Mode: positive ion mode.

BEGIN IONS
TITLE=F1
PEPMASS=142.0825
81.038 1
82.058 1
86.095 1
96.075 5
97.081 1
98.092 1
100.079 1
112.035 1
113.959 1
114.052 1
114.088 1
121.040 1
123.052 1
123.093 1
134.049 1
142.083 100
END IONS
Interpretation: Precursor loses CO to 114.088, C2H4 to 114.052, CO2 to 98.092. By mass alone: 86.095 C5H12N+. Possible markers: 86.095 (leucine or isoleucine immonium). Elutes at 18 s.

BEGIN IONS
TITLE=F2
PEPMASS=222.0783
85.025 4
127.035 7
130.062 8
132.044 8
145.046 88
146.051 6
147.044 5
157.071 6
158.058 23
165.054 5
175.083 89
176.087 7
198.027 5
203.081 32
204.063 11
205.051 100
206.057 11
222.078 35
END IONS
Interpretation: Best ion formula, uncertain: C8H16NO4S+. The call may need more than this one scan. Estimated probability 0.56. Elutes at 27 s.
Peak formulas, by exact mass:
  222.078 = C8H16NO4S+ precursor
  205.051 = C8H13O4S+ loss of NH3

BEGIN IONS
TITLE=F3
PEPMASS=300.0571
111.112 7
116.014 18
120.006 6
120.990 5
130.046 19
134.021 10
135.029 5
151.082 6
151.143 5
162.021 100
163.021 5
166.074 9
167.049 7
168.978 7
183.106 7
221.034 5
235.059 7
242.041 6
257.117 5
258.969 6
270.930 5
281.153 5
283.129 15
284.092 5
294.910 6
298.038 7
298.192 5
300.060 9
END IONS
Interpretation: Tentative formulas, best first: C12H15ClN3O2S+, score 0.23. Elutes at 30 s.

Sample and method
Organism: Homo sapiens
MS platform: maXis
Material: urine
Clinical group: healthy
Study: DrugMetabolism
MassIVE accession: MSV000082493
